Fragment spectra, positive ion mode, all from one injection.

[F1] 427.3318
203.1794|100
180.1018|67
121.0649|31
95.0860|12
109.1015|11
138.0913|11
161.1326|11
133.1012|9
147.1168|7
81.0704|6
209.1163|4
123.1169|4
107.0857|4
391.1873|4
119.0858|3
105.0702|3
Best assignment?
Ion formula probably C27H43N2O2+. It comes off at 7.1 min.
Peak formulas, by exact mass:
  203.1794 C15H23+
  180.1018 C10H14NO2+
  161.1326 C12H17+
  147.1168 C11H15+
  138.0913 C8H12NO+
  133.1012 C10H13+
  123.1169 C9H15+
  121.0649 C8H9O+
  109.1015 C8H13+
  107.0857 C8H11+
  95.0860 C7H11+
  81.0704 C6H9+

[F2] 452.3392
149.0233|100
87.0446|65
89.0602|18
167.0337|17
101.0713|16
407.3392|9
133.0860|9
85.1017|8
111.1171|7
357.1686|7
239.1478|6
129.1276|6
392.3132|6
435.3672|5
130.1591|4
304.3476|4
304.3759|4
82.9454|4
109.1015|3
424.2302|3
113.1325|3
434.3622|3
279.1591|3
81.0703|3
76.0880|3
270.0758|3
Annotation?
Ion formula probably C26H46NO5+. It comes off at 7.1 min.
Peak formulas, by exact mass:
  167.0337 C8H7O4+
  149.0233 C8H5O3+
  129.1276 C8H17O+
  111.1171 C8H15+
  87.0446 C4H7O2+
  85.1017 C6H13+

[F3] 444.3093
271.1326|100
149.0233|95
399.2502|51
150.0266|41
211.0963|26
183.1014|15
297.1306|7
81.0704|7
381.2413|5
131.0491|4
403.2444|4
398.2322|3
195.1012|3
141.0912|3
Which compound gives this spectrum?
Losses from the precursor: C2H7N to 399.2502. Small ions: 81.0704 C6H9+. It comes off at 7.1 min.

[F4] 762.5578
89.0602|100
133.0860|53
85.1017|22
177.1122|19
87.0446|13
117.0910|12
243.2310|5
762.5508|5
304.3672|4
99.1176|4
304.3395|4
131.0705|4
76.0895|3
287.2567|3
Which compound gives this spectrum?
Ion formula probably C37H80NO14+. It comes off at 6.8 min.
Peak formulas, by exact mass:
  762.5508 precursor
  243.2310 C15H31O2+
  177.1122 C8H17O4+
  133.0860 C6H13O3+
  117.0910 C6H13O2+
  89.0602 C4H9O2+
  87.0446 C4H7O2+
  85.1017 C6H13+
Chance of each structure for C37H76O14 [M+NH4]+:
  CCCCCCCCCCOCC(C)OCCOCCOCCOCCOCCOCCOCCOCCOCCOCCOCCOCCO (in silico) (0.12)
  CCCCCCCCCCCOCCOCCOCCOCCOCCOCCOCCOCCOCCOCCOCCOCCOCCO (0.03)
  other (0.85)

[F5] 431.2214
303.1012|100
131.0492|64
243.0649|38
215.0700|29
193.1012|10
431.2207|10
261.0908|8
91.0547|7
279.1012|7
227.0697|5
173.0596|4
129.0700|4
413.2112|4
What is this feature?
Candidate ion formulas, none certain: C28H31O4+ (98% of fragment height); C20H35N2O6S+ (98% of fragment height). The first would be C28H30O4 as [M+H]+. Assuming C28H31O4+: fragments: 303.1012 C20H15O3+, 279.1012 C18H15O3+, 261.0908 C18H13O2+, 243.0649 C14H11O4+, 227.0697 C14H11O3+, 215.0700 C13H11O3+, 193.1012 C15H13+, 173.0596 C11H9O2+, 131.0492 C9H7O+, 129.0700 C10H9+, 91.0547 C7H7+. It comes off at 7.0 min.

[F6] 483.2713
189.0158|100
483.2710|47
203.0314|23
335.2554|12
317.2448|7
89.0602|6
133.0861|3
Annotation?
Ion C27H40NaO6+, likely [M+Na]+ of C27H40O6; structure open. It comes off at 7.1 min.
Peak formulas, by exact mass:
  483.2710 precursor
  335.2554 C19H36NaO3+
  317.2448 C19H34NaO2+
  203.0314 C9H8NaO4+
  189.0158 C8H6NaO4+

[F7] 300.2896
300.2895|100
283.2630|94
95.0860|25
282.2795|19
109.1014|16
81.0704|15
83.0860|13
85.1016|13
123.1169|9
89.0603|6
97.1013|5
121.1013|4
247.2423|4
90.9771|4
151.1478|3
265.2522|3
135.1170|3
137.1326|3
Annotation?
[M+H]+ of C18H37NO2; probably Palmitoylethanolamide, CCCCCCCCCCCCCCCC(=O)NCCO or a near isomer. It comes off at 7.0 min.
Peak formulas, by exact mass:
  300.2895 precursor
  283.2630 C18H35O2+
  282.2795 C18H36NO+
  247.2423 C18H31+
  123.1169 C9H15+
  121.1013 C9H13+
  109.1014 C8H13+
  97.1013 C7H13+
  95.0860 C7H11+
  85.1016 C6H13+
  83.0860 C6H11+
  81.0704 C6H9+
Chance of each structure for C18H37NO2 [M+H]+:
  Palmitoylethanolamide, CCCCCCCCCCCCCCCC(=O)NCCO (0.75)
  2-aminoethyl hexadecanoate, CCCCCCCCCCCCCCCC(=O)OCCN (0.04)
  other (0.21)

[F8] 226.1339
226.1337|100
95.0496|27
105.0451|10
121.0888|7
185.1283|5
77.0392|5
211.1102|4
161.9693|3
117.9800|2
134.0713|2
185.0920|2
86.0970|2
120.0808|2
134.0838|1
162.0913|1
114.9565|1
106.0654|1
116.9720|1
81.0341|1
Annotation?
[M+H]+ of C14H15N3; best candidate, uncertain: 4-(Dimethylamino)azobenzene, CN(C)c1ccc(N=Nc2ccccc2)cc1. It comes off at 6.8 min.

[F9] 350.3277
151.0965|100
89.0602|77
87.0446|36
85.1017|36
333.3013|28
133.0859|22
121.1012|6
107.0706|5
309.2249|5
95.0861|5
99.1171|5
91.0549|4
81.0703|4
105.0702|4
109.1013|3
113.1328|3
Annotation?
Ion C19H44NO4+, likely [M+NH4]+ of C19H40O4; structure open. Likely class: Organooxygen compounds. It comes off at 7.0 min.
Peak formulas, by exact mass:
  333.3013 C19H41O4+
  151.0965 C6H15O4+
  121.1012 C9H13+
  107.0706 C4H11O3+
  99.1171 C7H15+
  95.0861 C7H11+
  91.0549 C7H7+
  87.0446 C4H7O2+
  85.1017 C6H13+
Chance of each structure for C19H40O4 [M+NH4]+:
  2-[2-(2-tridecoxyethoxy)ethoxy]ethanol, CCCCCCCCCCCCCOCCOCCOCCO (0.50)
  2-[2-(2-tridecan-2-yloxyethoxy)ethoxy]ethanol, CCCCCCCCCCCC(C)OCCOCCOCCO (0.09)
  other (0.41)

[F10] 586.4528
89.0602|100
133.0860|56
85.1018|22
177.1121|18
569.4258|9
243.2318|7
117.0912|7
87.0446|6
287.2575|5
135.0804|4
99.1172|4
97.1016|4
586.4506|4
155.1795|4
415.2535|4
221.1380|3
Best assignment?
[M+NH4]+ of C29H60O10; a weak lead is CCCCCCCCCCCOCCOCCOCCOCCOCCOCCOCCOCCOCCO or something close to it. It comes off at 6.8 min.
Peak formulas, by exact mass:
  586.4506 precursor
  569.4258 C29H61O10+
  287.2575 C17H35O3+
  243.2318 C15H31O2+
  177.1121 C8H17O4+
  135.0804 C9H11O+
  133.0860 C6H13O3+
  117.0912 C6H13O2+
  99.1172 C7H15+
  97.1016 C7H13+
  89.0602 C4H9O2+
  87.0446 C4H7O2+
  85.1018 C6H13+
Chance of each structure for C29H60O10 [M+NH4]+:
  CCCCCCCCCCCOCCOCCOCCOCCOCCOCCOCCOCCOCCO (0.61)
  other (0.39)

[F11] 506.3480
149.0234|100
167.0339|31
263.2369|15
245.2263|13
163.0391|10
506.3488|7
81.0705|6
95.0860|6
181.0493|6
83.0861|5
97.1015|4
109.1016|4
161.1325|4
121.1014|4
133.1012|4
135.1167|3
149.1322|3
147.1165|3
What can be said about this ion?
Ion C29H48NO6+, likely [M+NH4]+ of C29H44O6; structure open. It comes off at 7.1 min.
Peak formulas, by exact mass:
  506.3488 precursor
  263.2369 C18H31O+
  245.2263 C18H29+
  181.0493 C9H9O4+
  167.0339 C8H7O4+
  163.0391 C9H7O3+
  161.1325 C12H17+
  149.0234 C8H5O3+
  109.1016 C8H13+
  97.1015 C7H13+
  95.0860 C7H11+
  83.0861 C6H11+
  81.0705 C6H9+

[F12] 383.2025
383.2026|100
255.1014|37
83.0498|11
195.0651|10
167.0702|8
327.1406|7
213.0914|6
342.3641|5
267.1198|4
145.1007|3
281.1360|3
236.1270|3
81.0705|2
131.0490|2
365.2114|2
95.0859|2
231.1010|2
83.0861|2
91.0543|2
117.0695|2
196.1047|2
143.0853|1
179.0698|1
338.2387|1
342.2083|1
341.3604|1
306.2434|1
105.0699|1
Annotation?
Ion formula probably C18H32NaO7+. This ion alone may not settle the call. It comes off at 6.8 min.

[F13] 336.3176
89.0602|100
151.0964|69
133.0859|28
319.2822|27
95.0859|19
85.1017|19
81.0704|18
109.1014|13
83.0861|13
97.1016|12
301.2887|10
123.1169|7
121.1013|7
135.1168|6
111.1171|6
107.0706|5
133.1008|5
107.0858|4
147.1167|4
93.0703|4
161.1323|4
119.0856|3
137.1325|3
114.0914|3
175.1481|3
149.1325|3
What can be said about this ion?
Small ions: 135.1168 C10H15+, 133.1008 C10H13+, 123.1169 C9H15+, 121.1013 C9H13+, 111.1171 C8H15+, 109.1014 C8H13+, 107.0706 C4H11O3+, 97.1016 C7H13+, 95.0859 C7H11+, 89.0602 C4H9O2+, 85.1017 C6H13+, 83.0861 C6H11+, 81.0704 C6H9+. It comes off at 7.0 min.

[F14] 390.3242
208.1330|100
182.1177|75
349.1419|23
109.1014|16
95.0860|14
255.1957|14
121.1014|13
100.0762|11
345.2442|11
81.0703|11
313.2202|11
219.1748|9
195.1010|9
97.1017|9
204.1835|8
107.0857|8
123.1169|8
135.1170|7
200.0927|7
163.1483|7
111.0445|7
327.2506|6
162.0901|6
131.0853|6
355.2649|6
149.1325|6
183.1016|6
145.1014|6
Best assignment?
Small ions: 163.1483 C12H19+, 149.1325 C11H17+, 145.1014 C11H13+, 135.1170 C10H15+, 131.0853 C10H11+, 123.1169 C9H15+, 121.1014 C9H13+, 111.0445 C6H7O2+, 109.1014 C8H13+, 107.0857 C8H11+, 100.0762 C5H10NO+, 97.1017 C7H13+, 95.0860 C7H11+, 81.0703 C6H9+. It comes off at 6.9 min.

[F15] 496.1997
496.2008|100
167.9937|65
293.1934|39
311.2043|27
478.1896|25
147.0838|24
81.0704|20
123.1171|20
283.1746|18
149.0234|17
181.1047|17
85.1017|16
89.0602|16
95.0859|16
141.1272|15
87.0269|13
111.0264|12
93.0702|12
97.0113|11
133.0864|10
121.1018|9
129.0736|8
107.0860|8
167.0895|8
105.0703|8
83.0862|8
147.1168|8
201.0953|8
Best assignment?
Losses from the precursor: H2O to 478.1896. Candidate ion formulas, none certain: C24H34NO8S+ (100% of fragment height). The first would be C24H33NO8S as [M+H]+. Assuming C24H34NO8S+: main product ions: 478.1896 C24H32NO7S+, 311.2043 C18H31O2S+, 293.1934 C18H29OS+, 283.1746 C12H27O7+, 201.0953 C10H17O2S+, 181.1047 C11H17S+, 167.0895 C10H15S+, 149.0234 C8H5O3+, 147.1168 C11H15+, 147.0838 C7H15OS+, 141.1272 C9H17O+, 133.0864 C6H13O3+, 129.0736 C7H13S+, 123.1171 C9H15+, 121.1018 C9H13+, 111.0264 C6H7S+, 107.0860 C8H11+, 105.0703 C8H9+, 97.0113 C5H5S+, 95.0859 C7H11+, 93.0702 C7H9+, 89.0602 C4H9O2+, 87.0269 C4H7S+, 85.1017 C6H13+, 83.0862 C6H11+, 81.0704 C6H9+. It comes off at 6.9 min.

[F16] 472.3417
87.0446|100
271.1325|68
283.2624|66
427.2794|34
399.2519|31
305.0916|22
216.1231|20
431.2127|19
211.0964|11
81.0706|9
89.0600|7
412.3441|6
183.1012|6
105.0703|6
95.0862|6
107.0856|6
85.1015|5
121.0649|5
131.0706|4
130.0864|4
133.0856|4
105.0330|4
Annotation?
Ion formula probably C29H46NO4+. It comes off at 6.9 min.
Peak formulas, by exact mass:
  399.2519 C25H35O4+
  283.2624 C18H35O2+
  271.1325 C17H19O3+
  216.1231 C10H18NO4+
  211.0964 C11H15O4+
  183.1012 C10H15O3+
  131.0706 C6H11O3+
  130.0864 C6H12NO2+
  121.0649 C8H9O+
  107.0856 C8H11+
  105.0703 C8H9+
  95.0862 C7H11+
  87.0446 C4H7O2+
  85.1015 C6H13+
  81.0706 C6H9+

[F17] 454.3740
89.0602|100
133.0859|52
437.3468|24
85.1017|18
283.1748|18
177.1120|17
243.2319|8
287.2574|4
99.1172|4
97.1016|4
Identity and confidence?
[M+NH4]+ of C23H48O7; a weak lead is CCCCCCCCCCCOCCOCCOCCOCCOCCOCCO or something close to it. It comes off at 6.8 min.
Peak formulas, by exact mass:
  437.3468 C23H49O7+
  283.1748 C12H27O7+
  243.2319 C15H31O2+
  177.1120 C8H17O4+
  133.0859 C6H13O3+
  89.0602 C4H9O2+
  85.1017 C6H13+
Chance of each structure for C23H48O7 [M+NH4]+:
  CCCCCCCCCCCOCCOCCOCCOCCOCCOCCO (0.66)
  other (0.34)

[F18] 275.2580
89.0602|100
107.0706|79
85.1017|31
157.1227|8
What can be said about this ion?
[M+H]+ of C16H34O3; probably 2-(2-dodecoxyethoxy)ethanol, CCCCCCCCCCCCOCCOCCO or a near isomer. Likely class: Organooxygen compounds. It comes off at 7.0 min.
Peak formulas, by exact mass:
  107.0706 C4H11O3+
  85.1017 C6H13+
Chance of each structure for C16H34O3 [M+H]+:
  2-(2-dodecoxyethoxy)ethanol, CCCCCCCCCCCCOCCOCCO (0.76)
  other (0.24)

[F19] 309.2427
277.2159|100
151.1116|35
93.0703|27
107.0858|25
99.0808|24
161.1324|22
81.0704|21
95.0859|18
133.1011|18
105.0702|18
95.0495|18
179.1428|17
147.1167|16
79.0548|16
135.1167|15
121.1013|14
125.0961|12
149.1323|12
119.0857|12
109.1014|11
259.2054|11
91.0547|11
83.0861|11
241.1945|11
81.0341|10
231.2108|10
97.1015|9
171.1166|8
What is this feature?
Likely the lipid FA 18:3;O methyl ester (C19H32O3, [M+H]+). It comes off at 7.1 min.
Peak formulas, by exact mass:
  277.2159 C18H29O2+
  259.2054 C18H27O+
  241.1945 C18H25+
  231.2108 C17H27+
  179.1428 C12H19O+
  161.1324 C12H17+
  151.1116 C10H15O+
  149.1323 C11H17+
  147.1167 C11H15+
  135.1167 C10H15+
  133.1011 C10H13+
  125.0961 C8H13O+
  121.1013 C9H13+
  119.0857 C9H11+
  109.1014 C8H13+
  107.0858 C8H11+
  105.0702 C8H9+
  99.0808 C6H11O+
  97.1015 C7H13+
  95.0859 C7H11+
  95.0495 C6H7O+
  93.0703 C7H9+
  91.0547 C7H7+
  83.0861 C6H11+
  81.0704 C6H9+
  81.0341 C5H5O+
  79.0548 C6H7+

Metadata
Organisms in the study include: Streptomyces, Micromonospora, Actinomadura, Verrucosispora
MS platform: Q Exactive
This injection: strain: PTE-028; material: bacterial culture crude extract; method: Q Exactive, C18, positive mode; medium: medium A1; extract: ethyl acetate; time: 7 days
Data set: Bacterial extracts from Spur Estremadura
MassIVE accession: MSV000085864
